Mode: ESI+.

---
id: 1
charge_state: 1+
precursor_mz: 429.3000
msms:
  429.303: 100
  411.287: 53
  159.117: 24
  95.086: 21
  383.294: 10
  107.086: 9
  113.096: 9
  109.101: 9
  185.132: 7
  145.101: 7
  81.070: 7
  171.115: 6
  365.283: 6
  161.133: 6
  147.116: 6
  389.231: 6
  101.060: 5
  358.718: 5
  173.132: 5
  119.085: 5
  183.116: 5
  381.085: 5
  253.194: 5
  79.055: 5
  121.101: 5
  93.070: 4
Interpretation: Neutral losses: CH2O2 to 383.294, CH2O2 + H2O to 365.283. Small ions: 173.132 C13H17+, 161.133 C12H17+, 159.117 C12H15+, 147.116 C11H15+, 145.101 C11H13+, 121.101 C9H13+, 119.085 C9H11+, 113.096 C7H13O+, 109.101 C8H13+, 107.086 C8H11+, 101.060 C5H9O2+, 95.086 C7H11+, 93.070 C7H9+, 81.070 C6H9+, 79.055 C6H7+. It comes off at 4.1 min.

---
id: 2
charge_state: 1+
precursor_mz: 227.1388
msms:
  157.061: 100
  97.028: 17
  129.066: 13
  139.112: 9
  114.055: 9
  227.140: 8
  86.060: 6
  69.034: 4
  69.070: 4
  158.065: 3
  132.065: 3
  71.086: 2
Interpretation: [M+H]+ of C11H18N2O3, probably pentobarbital, CCCC(C)C1(CC)C(=O)NC(=O)NC1=O. Class: Diazines. Confidence 0.83. It comes off at 4.3 min.
Fragment ions: 69.034 C4H5O+ loss of C7H14N2O2; 69.070 C5H9+ loss of C6H10N2O3; 86.060 C4H8NO+ loss of C7H11NO2; 97.028 C5H5O2+ loss of C6H14N2O; 114.055 C5H8NO2+ loss of C6H11NO; 129.066 C5H9N2O2+ loss of C6H10O; 139.112 C9H15O+ loss of C2H4N2O2; 157.061 C6H9N2O3+ (*C1(CC)C(=O)NC(=O)NC1=O); 227.140 C11H19N2O3+ (precursor)
Chance of each structure for C11H18N2O3 [M+H]+: pentobarbital, CCCC(C)C1(CC)C(=O)NC(=O)NC1=O (0.83); 5-ethyl-5-pentan-3-yl-1,3-diazinane-2,4,6-trione, CCC(CC)C1(CC)C(=O)NC(=O)NC1=O (0.04); Amobarbital, CCC1(CCC(C)C)C(=O)N=C(O)NC1=O (0.03); none of these (0.10)

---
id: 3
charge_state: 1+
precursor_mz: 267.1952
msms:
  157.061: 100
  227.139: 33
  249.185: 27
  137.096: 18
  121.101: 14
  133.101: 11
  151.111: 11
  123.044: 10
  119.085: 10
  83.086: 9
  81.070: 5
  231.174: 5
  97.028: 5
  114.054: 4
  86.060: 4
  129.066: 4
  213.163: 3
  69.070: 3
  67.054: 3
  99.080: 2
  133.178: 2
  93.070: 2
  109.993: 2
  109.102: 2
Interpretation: Best ion formula, uncertain: C16H27O3+. Some main peaks are unassigned, so the spectrum may be mixed. It comes off at 4.5 min.

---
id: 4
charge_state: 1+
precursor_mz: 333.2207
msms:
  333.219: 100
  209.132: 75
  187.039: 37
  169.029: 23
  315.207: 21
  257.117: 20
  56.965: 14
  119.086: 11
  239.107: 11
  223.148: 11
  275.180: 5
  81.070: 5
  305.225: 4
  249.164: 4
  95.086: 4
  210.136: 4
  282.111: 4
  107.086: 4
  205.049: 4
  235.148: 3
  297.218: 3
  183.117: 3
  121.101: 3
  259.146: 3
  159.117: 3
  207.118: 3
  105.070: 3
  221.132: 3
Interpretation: Small ions: 119.086 C9H11+, 107.086 C8H11+, 95.086 C7H11+, 81.070 C6H9+. It comes off at 4.0 min.

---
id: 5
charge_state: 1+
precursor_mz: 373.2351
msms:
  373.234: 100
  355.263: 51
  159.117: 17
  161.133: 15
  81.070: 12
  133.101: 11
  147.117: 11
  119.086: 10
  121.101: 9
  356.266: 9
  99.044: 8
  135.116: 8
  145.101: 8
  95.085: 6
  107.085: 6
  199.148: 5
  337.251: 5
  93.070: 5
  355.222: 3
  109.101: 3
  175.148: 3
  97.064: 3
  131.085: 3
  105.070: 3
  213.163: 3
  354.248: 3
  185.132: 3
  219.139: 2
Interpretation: Best ion formula, uncertain: C21H34NaO4+. Confidence 0.50. It comes off at 4.3 min.
Fragment ions: 81.070 C6H9+; 93.070 C7H9+; 95.085 C7H11+; 97.064 C6H9O+; 99.044 C5H7O2+; 105.070 C8H9+; 107.085 C8H11+; 109.101 C8H13+; 119.086 C9H11+; 121.101 C9H13+; 131.085 C10H11+; 133.101 C10H13+; 135.116 C10H15+; 145.101 C11H13+; 147.117 C11H15+; 159.117 C12H15+; 161.133 C12H17+; 175.148 C13H19+ loss of C8H15NaO4; 185.132 C14H17+ loss of C7H17NaO4; 199.148 C15H19+ loss of C6H15NaO4; 213.163 C16H21+ loss of C5H13NaO4; 373.234 C21H34NaO4+ (precursor)
Chance of each structure for C21H34O4 [M+Na]+: Tetrahydrocorticosterone, CC12CC(O)C3C(CCC4CC(O)CCC43C)C1CCC2C(=O)CO (0.38); none of these (0.62)

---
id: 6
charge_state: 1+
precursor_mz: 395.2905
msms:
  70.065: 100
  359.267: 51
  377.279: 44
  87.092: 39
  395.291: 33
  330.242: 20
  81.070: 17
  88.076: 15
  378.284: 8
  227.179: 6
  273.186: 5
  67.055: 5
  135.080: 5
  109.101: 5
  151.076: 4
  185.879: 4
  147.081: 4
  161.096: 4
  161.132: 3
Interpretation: C22H39N2O4+; most likely C22H38N2O4 as [M+H]+. No structure assigned. Confidence 0.83. It comes off at 4.5 min.
Fragment ions: 67.055 C5H7+; 70.065 C4H8N+; 81.070 C6H9+; 87.092 C4H11N2+; 88.076 C4H10NO+; 109.101 C8H13+; 135.080 C9H11O+; 151.076 C9H11O2+; 330.242 C21H32NO2+ loss of CH7NO2; 377.279 C22H37N2O3+ loss of H2O; 395.291 C22H39N2O4+ (precursor)

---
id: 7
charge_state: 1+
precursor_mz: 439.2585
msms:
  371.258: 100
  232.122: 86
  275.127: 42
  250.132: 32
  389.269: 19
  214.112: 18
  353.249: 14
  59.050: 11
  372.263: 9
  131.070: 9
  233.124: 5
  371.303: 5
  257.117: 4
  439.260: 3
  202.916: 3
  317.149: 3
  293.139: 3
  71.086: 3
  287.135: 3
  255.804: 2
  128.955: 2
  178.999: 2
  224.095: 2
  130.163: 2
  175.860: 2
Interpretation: Small ions: 131.070 C6H11O3+, 59.050 C3H7O+. It comes off at 4.2 min.

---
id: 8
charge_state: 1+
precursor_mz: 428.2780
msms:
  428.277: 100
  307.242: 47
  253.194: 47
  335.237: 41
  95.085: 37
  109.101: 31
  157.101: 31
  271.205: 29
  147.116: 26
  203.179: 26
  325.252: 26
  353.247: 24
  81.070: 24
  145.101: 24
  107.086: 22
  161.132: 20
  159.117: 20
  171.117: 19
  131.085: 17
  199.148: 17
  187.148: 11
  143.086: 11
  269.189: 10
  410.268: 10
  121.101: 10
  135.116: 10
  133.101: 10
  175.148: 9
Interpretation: [M+H-2H2O]+ of C26H41NO6; a weak lead is Glyco-delta22-omega-muricholic acid, CC(C=CC(=O)NCC(=O)O)C1CCC2C3C(O)C(O)C4CC(O)CCC4(C)C3CCC12C or something close to it. Class: Steroids and steroid derivatives. Confidence 0.58. It comes off at 4.2 min.
Fragment ions: 81.070 C6H9+; 95.085 C7H11+; 107.086 C8H11+; 109.101 C8H13+; 121.101 C9H13+; 131.085 C10H11+; 133.101 C10H13+; 135.116 C10H15+; 143.086 C11H11+; 145.101 C11H13+; 147.116 C11H15+; 157.101 C12H13+; 159.117 C12H15+; 161.132 C12H17+; 171.117 C13H15+; 175.148 C13H19+; 187.148 C14H19+; 199.148 C15H19+; 203.179 C15H23+; 253.194 C19H25+ loss of C7H13NO4; 269.189 C19H25O+ loss of C7H13NO3; 271.205 C19H27O+ loss of C7H11NO3; 307.242 C23H31+ loss of C3H7NO4; 325.252 C23H33O+ loss of C3H5NO3; 335.237 C24H31O+ loss of C2H7NO3; 353.247 C24H33O2+ loss of C2H5NO2; 410.268 C26H36NO3+ loss of H2O; 428.277 C26H38NO4+ (precursor)

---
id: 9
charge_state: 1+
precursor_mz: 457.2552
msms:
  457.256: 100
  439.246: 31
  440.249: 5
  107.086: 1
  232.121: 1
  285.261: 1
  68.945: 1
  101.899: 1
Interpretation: C25H38NaO6+; most likely C25H38O6 as [M+Na]+. No structure assigned. Confidence 0.80. It comes off at 4.2 min.
Fragment ions: 439.246 C25H36NaO5+ loss of H2O; 457.256 C25H38NaO6+ (precursor)

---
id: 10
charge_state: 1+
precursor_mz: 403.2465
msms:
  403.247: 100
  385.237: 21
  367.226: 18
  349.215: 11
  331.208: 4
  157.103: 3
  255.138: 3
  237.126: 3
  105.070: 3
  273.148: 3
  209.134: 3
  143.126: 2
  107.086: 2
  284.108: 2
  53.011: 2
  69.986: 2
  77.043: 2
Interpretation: Likely Gamabufotalin, CC12CCC(O)CC1CCC1C2C(O)CC2(C)C(c3ccc(=O)oc3)CCC12O or a close isomer (C24H34O5, [M+H]+). Class: Steroids and steroid derivatives. Confidence 0.72. It comes off at 4.1 min.
Fragment ions: 105.070 C8H9+; 107.086 C8H11+; 255.138 C17H19O2+ loss of C7H16O3; 273.148 C17H21O3+ loss of C7H14O2; 349.215 C24H29O2+ loss of 3 H2O; 367.226 C24H31O3+ loss of 2 H2O; 385.237 C24H33O4+ loss of H2O; 403.247 C24H35O5+ (precursor)
Chance of each structure for C24H34O5 [M+H]+: Gamabufotalin, CC12CCC(O)CC1CCC1C2C(O)CC2(C)C(c3ccc(=O)oc3)CCC12O (0.25); Telocinobufagin, CC12CCC(O)CC1(O)CCC1C2CCC2(C)C(c3ccc(=O)oc3)CCC12O (0.21); Bufogenin B, CC12CCC(O)CC1CCC1C2CCC2(C)C(c3ccc(=O)oc3)C(O)CC12O (0.08); Dehydrocholic acid, CC(CCC(=O)O)C1CCC2C3C(=O)CC4CC(=O)CCC4(C)C3CC(=O)C12C (0.08); 12alpha-hydroxybufalin, CC12CCC(O)CC1CCC1C2CC(O)C2(C)C(c3ccc(=O)oc3)CCC12O (0.06); none of these (0.32)

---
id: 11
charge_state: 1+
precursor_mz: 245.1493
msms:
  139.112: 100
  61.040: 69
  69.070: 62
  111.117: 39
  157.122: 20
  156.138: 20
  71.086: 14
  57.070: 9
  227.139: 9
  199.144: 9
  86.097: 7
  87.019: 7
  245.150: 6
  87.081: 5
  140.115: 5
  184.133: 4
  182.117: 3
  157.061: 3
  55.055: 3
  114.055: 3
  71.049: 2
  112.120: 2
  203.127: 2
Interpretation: Tentatively 2-(carbamoylcarbamoyl)-2-ethyl-3-methylhexanoic acid, CCCC(C)C(CC)(C(=O)O)C(=O)NC(N)=O (C11H20N2O4, [M+H]+). Class: Carboxylic acids and derivatives. Confidence 0.67. It comes off at 4.2 min.
Fragment ions: 57.070 C4H9+ loss of C7H12N2O4; 69.070 C5H9+ loss of C6H12N2O4; 71.086 C5H11+ loss of C6H10N2O4; 86.097 C5H12N+ loss of C6H9NO4; 87.019 C2H3N2O2+ loss of C9H18O2; 87.081 C5H11O+ loss of C6H10N2O3; 111.117 C8H15+ loss of C3H6N2O4; 139.112 C9H15O+ loss of C2H6N2O3; 156.138 C9H18NO+ loss of C2H3NO3; 157.122 C9H17O2+ loss of C2H4N2O2; 199.144 C10H19N2O2+ loss of CH2O2; 227.139 C11H19N2O3+ loss of H2O; 245.150 C11H21N2O4+ (precursor)
Chance of each structure for C11H20N2O4 [M+H]+: 2-(carbamoylcarbamoyl)-2-ethyl-3-methylhexanoic acid, CCCC(C)C(CC)(C(=O)O)C(=O)NC(N)=O (0.67); none of these (0.33)

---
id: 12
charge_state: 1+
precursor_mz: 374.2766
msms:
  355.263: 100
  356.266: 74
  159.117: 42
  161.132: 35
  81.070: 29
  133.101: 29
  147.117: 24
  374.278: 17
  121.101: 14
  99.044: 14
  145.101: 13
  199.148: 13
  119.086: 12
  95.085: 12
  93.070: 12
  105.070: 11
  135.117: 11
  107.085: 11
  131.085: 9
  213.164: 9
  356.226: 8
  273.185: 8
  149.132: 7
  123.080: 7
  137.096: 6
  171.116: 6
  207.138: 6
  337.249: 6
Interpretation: Composition C24H37O3+; not identified further. Class: Steroids and steroid derivatives. The selected precursor is its M+1 isotope peak. Confidence 0.97. It comes off at 4.3 min.

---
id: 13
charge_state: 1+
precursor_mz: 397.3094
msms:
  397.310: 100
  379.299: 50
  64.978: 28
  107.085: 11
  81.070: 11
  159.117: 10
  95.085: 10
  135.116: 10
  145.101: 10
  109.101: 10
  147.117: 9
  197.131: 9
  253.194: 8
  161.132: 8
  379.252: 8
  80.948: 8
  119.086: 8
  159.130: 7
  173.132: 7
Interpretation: Best ion formula, uncertain: C27H41O2+. Confidence 0.65. It comes off at 4.0 min.
Fragment ions: 81.070 C6H9+; 95.085 C7H11+; 107.085 C8H11+; 109.101 C8H13+; 119.086 C9H11+; 135.116 C10H15+; 145.101 C11H13+; 147.117 C11H15+; 159.117 C12H15+; 161.132 C12H17+; 173.132 C13H17+; 253.194 C19H25+ loss of C8H16O2; 379.299 C27H39O+ loss of H2O; 397.310 C27H41O2+ (precursor)

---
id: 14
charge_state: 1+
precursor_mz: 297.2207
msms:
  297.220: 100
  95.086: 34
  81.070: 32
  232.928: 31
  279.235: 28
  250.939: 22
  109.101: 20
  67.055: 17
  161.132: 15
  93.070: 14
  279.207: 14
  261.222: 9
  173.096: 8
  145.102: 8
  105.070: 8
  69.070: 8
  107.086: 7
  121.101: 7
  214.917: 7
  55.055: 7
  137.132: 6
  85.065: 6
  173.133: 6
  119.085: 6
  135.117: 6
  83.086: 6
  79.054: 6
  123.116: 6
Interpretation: Best ion formula, uncertain: C21H29O+. This scan alone may not settle the call. Confidence 0.86. It comes off at 4.4 min.
Fragment ions: 55.055 C4H7+; 67.055 C5H7+; 69.070 C5H9+; 79.054 C6H7+; 81.070 C6H9+; 83.086 C6H11+; 85.065 C5H9O+; 93.070 C7H9+; 95.086 C7H11+; 105.070 C8H9+ loss of C13H20O; 107.086 C8H11+ loss of C13H18O; 109.101 C8H13+ loss of C13H16O; 119.085 C9H11+ loss of C12H18O; 121.101 C9H13+ loss of C12H16O; 123.116 C9H15+ loss of C12H14O; 135.117 C10H15+ loss of C11H14O; 137.132 C10H17+ loss of C11H12O; 145.102 C11H13+ loss of C10H16O; 161.132 C12H17+ loss of C9H12O; 173.096 C12H13O+ loss of C9H16; 173.133 C13H17+ loss of C8H12O; 297.220 C21H29O+ (precursor)

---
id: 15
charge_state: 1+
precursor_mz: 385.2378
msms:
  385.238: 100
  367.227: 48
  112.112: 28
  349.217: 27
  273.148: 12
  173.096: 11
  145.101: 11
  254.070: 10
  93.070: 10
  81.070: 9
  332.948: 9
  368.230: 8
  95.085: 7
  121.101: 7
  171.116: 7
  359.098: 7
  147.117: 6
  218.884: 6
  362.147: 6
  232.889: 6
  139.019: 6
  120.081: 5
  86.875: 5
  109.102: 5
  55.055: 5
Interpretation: Neutral losses: H2O to 367.227, 2 H2O to 349.217. Small ions: 171.116 C13H15+, 147.117 C11H15+, 145.101 C11H13+, 121.101 C9H13+, 120.081 C8H10N+, 112.112 C7H14N+, 109.102 C8H13+, 95.085 C7H11+, 93.070 C7H9+, 81.070 C6H9+, 55.055 C4H7+. It comes off at 4.0 min.

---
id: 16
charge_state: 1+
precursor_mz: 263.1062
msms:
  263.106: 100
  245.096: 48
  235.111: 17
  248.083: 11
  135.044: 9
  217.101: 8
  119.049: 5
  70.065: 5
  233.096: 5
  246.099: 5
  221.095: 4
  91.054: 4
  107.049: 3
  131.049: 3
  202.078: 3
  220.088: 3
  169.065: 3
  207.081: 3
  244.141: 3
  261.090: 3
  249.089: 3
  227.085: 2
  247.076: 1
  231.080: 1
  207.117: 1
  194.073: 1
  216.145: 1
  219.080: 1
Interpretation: Tentative formulas, best first: C10H19N2O4S+ (89% of fragment height). Neutral losses: H2O to 245.096, CO to 235.111, CH2O to 233.096, CH2O2 to 217.101. Small ions: 91.054 C7H7+, 70.065 C4H8N+. It comes off at 4.3 min.

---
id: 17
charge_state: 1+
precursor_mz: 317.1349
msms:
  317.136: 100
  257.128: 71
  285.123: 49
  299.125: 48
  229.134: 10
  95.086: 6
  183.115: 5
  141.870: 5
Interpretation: Best ion formula, uncertain: C16H22NaO5+. This scan alone may not settle the call. It comes off at 4.2 min.

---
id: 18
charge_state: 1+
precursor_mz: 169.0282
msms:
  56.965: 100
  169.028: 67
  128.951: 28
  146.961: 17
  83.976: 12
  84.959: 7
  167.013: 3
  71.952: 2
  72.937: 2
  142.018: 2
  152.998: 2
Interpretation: Likely inorganic or metal-containing ion. Confidence 0.80. It comes off at 4.0 min.

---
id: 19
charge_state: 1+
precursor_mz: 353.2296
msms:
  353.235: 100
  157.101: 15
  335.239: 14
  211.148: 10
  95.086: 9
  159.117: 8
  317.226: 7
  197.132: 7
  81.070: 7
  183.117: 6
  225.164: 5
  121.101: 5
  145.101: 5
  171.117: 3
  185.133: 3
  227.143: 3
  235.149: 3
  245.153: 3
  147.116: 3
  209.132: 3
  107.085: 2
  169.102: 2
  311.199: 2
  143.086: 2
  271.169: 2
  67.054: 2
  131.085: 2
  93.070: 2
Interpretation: Small ions: 171.117 C13H15+, 169.102 C13H13+, 159.117 C12H15+, 157.101 C12H13+, 147.116 C11H15+, 145.101 C11H13+, 143.086 C11H11+, 131.085 C10H11+, 121.101 C9H13+, 107.085 C8H11+, 95.086 C7H11+, 93.070 C7H9+, 81.070 C6H9+, 67.054 C5H7+. It comes off at 4.4 min.

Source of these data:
Source: Rattus norvegicus
Instrument: Q Exactive
Study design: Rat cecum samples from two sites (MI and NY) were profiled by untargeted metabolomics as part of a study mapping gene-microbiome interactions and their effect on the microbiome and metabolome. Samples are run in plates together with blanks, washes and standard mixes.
Setting: site NY
Extract: 50% MeOH
Method: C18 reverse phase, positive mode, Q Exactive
Material: cecum
Dataset: CMI - SEED - Cecum Metabolomics
Accession: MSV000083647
